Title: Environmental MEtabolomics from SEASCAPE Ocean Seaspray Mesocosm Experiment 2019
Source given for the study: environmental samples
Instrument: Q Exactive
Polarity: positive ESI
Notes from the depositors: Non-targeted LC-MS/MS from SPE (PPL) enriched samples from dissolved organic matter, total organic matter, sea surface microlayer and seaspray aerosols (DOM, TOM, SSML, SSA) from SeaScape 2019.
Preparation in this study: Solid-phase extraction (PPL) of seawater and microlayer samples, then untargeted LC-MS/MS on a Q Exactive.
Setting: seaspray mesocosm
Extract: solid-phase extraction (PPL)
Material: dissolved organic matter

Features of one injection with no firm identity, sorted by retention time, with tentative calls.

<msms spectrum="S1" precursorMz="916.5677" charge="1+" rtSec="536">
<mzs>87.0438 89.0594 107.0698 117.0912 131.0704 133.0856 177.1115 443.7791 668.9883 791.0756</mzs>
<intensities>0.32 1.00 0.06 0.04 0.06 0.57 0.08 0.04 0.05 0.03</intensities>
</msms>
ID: [M+NH4]+ of C40H82O21, probably OCCOCCOCCOCCOCCOCCOCCOCCOCCOCCOCCOCCOCCOCCOCCOCCOCCOCCOCCOCCO.
Ranked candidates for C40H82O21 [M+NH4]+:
- OCCOCCOCCOCCOCCOCCOCCOCCOCCOCCOCCOCCOCCOCCOCCOCCOCCOCCOCCOCCO, p=0.76
- not listed, p=0.24

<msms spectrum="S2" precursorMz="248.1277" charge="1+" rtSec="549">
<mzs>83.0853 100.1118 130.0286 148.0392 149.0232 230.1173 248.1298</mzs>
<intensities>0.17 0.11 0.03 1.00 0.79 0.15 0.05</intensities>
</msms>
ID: Losses from the precursor: H2O to 230.1173. [M+H]+ of C14H17NO3, probably 2-(cyclohexylcarbamoyl)benzoic acid, O=C(O)c1ccccc1C(=O)NC1CCCCC1.
Ranked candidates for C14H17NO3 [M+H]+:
- 2-(cyclohexylcarbamoyl)benzoic acid, O=C(O)c1ccccc1C(=O)NC1CCCCC1, p=0.76
- not listed, p=0.24

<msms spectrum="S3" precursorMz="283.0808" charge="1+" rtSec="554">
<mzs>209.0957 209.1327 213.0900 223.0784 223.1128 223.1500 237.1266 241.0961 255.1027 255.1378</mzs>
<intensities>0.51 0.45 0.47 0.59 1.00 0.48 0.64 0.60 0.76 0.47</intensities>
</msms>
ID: Composition C13H15O7+; not identified further. This scan alone may not settle the call.

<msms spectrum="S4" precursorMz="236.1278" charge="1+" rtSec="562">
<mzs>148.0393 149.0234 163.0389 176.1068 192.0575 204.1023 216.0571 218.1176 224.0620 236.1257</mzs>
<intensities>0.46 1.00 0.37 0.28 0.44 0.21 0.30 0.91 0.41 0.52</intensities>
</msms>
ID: Losses from the precursor: H2O to 218.1176, CH4O to 204.1023, C2H4O2 to 176.1068. Likely formula C13H17NO3 ([M+H]+, ion C13H18NO3+). Class: Benzene and substituted derivatives. This scan alone may not settle the call.
Ranked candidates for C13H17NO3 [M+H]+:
- 2-(3-methylbutylcarbamoyl)benzoic acid, CC(C)CCNC(=O)c1ccccc1C(=O)O, p=0.13
- 2-(2-methylbutylcarbamoyl)benzoic acid, CCC(C)CNC(=O)c1ccccc1C(=O)O, p=0.12
- not listed, p=0.75

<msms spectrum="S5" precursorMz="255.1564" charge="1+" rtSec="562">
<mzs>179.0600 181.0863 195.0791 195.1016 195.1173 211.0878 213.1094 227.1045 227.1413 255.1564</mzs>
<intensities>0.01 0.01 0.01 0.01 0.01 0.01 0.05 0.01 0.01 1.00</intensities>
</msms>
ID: Losses from the precursor: C3H6 to 213.1094. Ion formula probably C12H24NaO4+.

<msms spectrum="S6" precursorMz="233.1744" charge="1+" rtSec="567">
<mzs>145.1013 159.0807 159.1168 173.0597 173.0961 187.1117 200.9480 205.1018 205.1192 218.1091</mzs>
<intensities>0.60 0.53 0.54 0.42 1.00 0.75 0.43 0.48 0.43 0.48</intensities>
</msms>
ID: Formula: undetermined. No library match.

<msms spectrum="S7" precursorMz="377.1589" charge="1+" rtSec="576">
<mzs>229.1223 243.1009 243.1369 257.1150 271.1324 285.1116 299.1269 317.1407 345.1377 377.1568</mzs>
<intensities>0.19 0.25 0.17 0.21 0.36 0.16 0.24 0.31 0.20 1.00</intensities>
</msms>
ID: Likely formula C20H24O7 ([M+H]+, ion C20H25O7+).

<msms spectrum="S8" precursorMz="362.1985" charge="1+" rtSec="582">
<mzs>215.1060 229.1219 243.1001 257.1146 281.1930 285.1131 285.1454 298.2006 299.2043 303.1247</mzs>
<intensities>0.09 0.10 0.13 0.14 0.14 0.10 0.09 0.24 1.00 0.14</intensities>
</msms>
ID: Losses from the precursor: C3H9N to 303.1247. Formula: undetermined. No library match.

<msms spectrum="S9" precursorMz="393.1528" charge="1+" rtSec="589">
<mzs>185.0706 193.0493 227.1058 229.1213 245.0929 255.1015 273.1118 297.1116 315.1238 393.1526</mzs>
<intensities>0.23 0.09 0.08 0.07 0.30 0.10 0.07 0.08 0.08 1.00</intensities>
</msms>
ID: Formula: undetermined. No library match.

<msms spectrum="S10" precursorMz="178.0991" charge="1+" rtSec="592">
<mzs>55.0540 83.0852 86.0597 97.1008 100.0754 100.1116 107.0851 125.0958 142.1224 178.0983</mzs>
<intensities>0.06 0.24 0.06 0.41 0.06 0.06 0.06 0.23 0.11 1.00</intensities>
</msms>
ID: Losses from the precursor: HCl to 142.1224. Tentatively 8-chlorooctanamide, NC(=O)CCCCCCCCl (C8H16ClNO, [M+H]+).
Ranked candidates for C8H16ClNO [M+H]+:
- 8-chlorooctanamide, NC(=O)CCCCCCCCl, p=0.64
- not listed, p=0.36

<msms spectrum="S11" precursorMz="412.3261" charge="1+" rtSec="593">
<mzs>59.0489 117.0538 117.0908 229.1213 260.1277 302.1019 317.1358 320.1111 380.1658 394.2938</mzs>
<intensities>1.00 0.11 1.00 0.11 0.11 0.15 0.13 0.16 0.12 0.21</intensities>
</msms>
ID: Likely formula C20H42O7 ([M+NH4]+, ion C20H46NO7+). This scan alone may not settle the call.
Ranked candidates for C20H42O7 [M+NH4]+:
- CCOC(C)COC(C)COC(C)COC(C)COC(C)COC(C)CO, p=0.22
- CCOCC(C)OCC(C)OCC(C)OCC(C)OCC(C)OCC(C)O, p=0.18
- not listed, p=0.60

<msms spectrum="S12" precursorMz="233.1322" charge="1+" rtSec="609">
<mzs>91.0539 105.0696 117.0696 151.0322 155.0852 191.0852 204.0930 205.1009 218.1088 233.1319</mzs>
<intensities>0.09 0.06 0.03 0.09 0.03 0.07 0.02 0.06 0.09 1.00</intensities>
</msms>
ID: Losses from the precursor: C2H4 to 205.1009, C3H6 to 191.0852, C6H6 to 155.0852. Ion formula probably C18H17+.

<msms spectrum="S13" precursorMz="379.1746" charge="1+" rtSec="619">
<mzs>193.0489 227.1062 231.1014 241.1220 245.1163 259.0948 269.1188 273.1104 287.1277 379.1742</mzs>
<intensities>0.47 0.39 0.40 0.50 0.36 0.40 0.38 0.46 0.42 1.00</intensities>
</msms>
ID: Likely formula C20H26O7 ([M+H]+, ion C20H27O7+).

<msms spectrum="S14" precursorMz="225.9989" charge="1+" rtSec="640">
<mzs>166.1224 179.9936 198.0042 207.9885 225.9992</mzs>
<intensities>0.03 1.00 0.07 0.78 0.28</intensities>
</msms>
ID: Losses from the precursor: H2O to 207.9885, CH2O2 to 179.9936. [M+H]+ of C9H7NO2S2, probably 2-(1,3-benzothiazol-2-ylsulfanyl)acetic acid, O=C(O)CSc1nc2ccccc2s1.
Ranked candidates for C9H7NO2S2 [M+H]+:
- 2-(1,3-benzothiazol-2-ylsulfanyl)acetic acid, O=C(O)CSc1nc2ccccc2s1, p=0.79
- not listed, p=0.21

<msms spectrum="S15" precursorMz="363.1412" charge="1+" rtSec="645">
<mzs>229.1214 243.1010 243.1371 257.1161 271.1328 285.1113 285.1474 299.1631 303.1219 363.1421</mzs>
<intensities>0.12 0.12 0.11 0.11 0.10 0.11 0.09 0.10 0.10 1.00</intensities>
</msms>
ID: Likely formula C17H24O7 ([M+Na]+, ion C17H24NaO7+). This ion alone may not settle the call.

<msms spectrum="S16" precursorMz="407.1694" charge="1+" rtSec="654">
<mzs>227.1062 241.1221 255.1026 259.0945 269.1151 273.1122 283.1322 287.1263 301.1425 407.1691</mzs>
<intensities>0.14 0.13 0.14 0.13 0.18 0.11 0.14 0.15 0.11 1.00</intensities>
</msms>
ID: Losses from the precursor: C6H12O6 to 227.1062. Likely formula C21H26O8 ([M+H]+, ion C21H27O8+).
Ranked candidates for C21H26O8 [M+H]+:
- Ailantinol A, COC(=O)C(C)C1CC(=O)OC2CC3C(C)=CC(=O)C(O)C3(C)C3C(=O)OCC213, p=0.33
- COC(=O)CC1C(C)C(=O)OC2CC3C(C)=CC(=O)C(O)C3(C)C3C(=O)OCC213, p=0.08
- not listed, p=0.59

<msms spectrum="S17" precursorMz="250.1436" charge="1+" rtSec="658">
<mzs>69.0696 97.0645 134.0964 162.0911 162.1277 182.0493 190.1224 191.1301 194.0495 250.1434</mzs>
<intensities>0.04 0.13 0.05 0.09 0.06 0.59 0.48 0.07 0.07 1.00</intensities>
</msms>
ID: Losses from the precursor: C2H4O2 to 190.1224. Composition C14H20NO3+; not identified further.

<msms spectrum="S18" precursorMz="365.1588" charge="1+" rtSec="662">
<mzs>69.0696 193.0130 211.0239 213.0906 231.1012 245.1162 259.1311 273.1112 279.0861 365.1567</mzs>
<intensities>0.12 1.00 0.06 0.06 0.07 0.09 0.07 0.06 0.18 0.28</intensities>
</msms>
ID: Likely formula C19H24O7 ([M+H]+, ion C19H25O7+). This scan alone may not settle the call.

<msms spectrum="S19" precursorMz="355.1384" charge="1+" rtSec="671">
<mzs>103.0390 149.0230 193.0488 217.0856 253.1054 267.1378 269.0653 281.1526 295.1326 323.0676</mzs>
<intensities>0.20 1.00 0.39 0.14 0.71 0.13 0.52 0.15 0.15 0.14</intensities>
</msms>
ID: Likely formula C17H22O8 ([M+H]+, ion C17H23O8+). This scan alone may not settle the call.

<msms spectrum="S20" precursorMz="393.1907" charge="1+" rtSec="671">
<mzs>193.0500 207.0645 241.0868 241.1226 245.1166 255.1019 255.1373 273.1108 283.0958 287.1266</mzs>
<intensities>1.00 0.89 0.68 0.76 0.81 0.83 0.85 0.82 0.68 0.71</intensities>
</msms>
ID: Likely formula C21H28O7 ([M+H]+, ion C21H29O7+).
Ranked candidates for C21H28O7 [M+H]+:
- C=C1C(=O)OC2C=C(CO)CCC=C(C=O)C(OC)C(OC(=O)C(C)CC)C12, p=0.19
- not listed, p=0.81

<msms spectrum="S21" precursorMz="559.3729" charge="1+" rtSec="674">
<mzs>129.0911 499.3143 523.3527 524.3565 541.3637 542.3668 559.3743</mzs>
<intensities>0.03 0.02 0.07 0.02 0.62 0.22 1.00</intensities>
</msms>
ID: Losses from the precursor: 2 H2O to 523.3527. Ion formula probably C32H51N2O6+.
Ranked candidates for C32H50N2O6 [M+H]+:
- CC1CC(C)CC(C)C(O)C(C#N)=CC=CCC(C2CCCC2C(=O)N2CCOCC2)OC(=O)CC(O)C(C)C1, p=0.12
- CC1(C)CC(C(CC(=O)O)NC(=O)CON=C2C=C3CCC4C(CCC5(C)C4CCC5(C)O)C3(C)CC2)CCO1, p=0.04
- not listed, p=0.84

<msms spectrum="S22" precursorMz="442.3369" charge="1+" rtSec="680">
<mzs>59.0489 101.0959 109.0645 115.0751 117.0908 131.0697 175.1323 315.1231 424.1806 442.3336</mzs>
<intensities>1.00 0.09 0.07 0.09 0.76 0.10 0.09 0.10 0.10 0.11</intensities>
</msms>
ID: [M+NH4]+ of C21H44O8, probably PPG (7), CC(O)COC(C)COC(C)COC(C)COC(C)COC(C)COC(C)CO. Class: Organooxygen compounds.
Ranked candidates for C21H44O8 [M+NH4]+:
- PPG (7), CC(O)COC(C)COC(C)COC(C)COC(C)COC(C)COC(C)CO, p=0.82
- not listed, p=0.18

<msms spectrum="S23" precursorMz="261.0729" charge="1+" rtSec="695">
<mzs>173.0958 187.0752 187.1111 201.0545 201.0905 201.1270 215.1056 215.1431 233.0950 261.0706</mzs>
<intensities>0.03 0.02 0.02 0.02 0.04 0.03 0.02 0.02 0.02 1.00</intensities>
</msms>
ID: Formula: undetermined. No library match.

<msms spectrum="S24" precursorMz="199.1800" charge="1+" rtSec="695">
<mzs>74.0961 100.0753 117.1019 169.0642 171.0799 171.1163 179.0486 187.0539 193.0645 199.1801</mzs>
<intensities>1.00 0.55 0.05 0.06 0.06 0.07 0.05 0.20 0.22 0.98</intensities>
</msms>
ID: Likely formula C11H22N2O ([M+H]+, ion C11H23N2O+). This scan alone may not settle the call.
Ranked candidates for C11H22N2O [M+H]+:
- 3-cyclohexyl-1,1-diethylurea, CCN(CC)C(=O)NC1CCCCC1, p=0.41
- not listed, p=0.59

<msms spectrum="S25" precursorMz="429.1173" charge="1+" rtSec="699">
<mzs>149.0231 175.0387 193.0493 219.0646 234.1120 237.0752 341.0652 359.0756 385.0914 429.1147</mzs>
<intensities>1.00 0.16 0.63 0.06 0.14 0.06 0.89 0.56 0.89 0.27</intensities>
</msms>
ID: Likely formula C22H20O9 ([M+H]+, ion C22H21O9+).
Ranked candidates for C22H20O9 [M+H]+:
- O=C1OCCOCCOC(=O)c2cccc(c2)C(=O)OCCOC(=O)c2cccc1c2, p=0.27
- O=C1OCCOCCOC(=O)c2ccc(cc2)C(=O)OCCOC(=O)c2ccc1cc2, p=0.27
- not listed, p=0.46

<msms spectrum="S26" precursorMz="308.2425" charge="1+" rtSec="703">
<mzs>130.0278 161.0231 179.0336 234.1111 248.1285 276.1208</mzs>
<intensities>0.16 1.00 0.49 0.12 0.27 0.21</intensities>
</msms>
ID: Ion formula probably C15H34NO5+. This ion alone may not settle the call.

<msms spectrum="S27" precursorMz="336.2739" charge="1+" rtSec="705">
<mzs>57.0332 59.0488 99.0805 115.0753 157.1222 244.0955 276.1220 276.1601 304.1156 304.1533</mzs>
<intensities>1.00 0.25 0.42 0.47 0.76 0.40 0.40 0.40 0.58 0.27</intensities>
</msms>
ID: Likely formula C17H34O5 ([M+NH4]+, ion C17H38NO5+).

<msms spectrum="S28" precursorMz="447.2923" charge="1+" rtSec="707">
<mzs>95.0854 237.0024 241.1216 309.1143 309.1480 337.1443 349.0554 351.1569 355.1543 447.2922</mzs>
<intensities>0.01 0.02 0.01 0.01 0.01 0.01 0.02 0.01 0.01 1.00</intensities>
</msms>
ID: Composition C21H44NaO8+; not identified further. This ion alone may not settle the call.

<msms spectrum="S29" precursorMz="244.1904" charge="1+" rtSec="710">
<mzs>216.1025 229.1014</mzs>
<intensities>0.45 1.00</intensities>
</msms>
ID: Composition C13H26NO3+; not identified further. This scan alone may not settle the call.

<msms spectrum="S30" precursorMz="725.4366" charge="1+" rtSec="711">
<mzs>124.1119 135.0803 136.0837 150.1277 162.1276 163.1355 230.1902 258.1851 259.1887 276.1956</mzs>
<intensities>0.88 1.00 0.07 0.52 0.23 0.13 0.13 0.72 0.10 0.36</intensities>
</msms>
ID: By mass alone: 150.1277 C10H16N+, 135.0803 C9H11O+, 124.1119 C8H14N+. Formula: undetermined. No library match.
